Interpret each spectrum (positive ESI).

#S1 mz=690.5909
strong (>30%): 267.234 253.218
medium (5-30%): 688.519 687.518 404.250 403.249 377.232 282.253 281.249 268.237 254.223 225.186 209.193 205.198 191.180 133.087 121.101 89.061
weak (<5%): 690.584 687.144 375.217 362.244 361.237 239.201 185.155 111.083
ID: Low-mass fragments fit 133.087 C6H13O3+, 121.101 C9H13+. Eluted at 9.6 min.

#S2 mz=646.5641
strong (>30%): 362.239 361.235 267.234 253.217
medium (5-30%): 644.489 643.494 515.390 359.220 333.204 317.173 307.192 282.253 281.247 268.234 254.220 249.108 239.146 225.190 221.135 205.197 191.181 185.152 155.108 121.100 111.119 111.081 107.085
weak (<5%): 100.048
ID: Low-mass fragments fit 111.081 C7H11O+, 107.085 C8H11+. Eluted at 9.7 min.

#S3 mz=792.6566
strong (>30%): 281.249 [C18H33O2+]
medium (5-30%): 792.656 [precursor] 282.251 267.233 [C17H31O2+] 253.217 [C16H29O2+] 219.212 [C16H27+]
weak (<5%): 237.222 [C16H29O+] 135.117 [C10H15+]
ID: Best ion formula, uncertain: C44H90NO10+. Eluted at 9.7 min.
Possible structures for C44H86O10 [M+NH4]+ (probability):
  CCCCCCC=CCCCCCCCC(=O)OCCOCCOCCOCCOCCOCCOCCOCCOCCCCCCCCCCCC (in silico) 0.19
  none of these 0.81

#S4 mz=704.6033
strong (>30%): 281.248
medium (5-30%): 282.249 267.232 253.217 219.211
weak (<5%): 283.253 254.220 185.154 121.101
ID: Tentative formulas, best first: C40H82NO8+ (score 0.71, explains 77%). If C40H82NO8+: peaks explained: 281.248 C18H33O2+, 267.232 C17H31O2+, 253.217 C16H29O2+, 219.211 C16H27+, 185.154 C11H21O2+, 121.101 C9H13+. Eluted at 9.8 min.

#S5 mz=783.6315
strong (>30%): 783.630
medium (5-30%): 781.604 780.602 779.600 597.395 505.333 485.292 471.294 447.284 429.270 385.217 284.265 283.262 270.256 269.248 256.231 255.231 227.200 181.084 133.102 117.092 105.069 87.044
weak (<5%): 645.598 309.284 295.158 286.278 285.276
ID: Low-mass fragments fit 133.102 C10H13+, 117.092 C6H13O2+, 87.044 C4H7O2+. Eluted at 9.9 min.

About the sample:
Organism: Homo sapiens
Acquired on: maXis
Preparation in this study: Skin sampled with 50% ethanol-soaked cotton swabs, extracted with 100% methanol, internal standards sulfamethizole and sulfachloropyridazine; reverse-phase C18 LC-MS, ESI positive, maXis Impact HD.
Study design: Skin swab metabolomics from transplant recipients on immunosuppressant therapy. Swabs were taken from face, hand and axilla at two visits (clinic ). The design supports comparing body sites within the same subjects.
Run details: side: Right; method: reverse phase C18, ESI positive, maXis Impact HD; extract: methanol 100%; treatment: immunosuppressant therapy after organ transplant; material: hand skin swab; time: lab visit; clinical group: transplant recipients, chronic illness
Study: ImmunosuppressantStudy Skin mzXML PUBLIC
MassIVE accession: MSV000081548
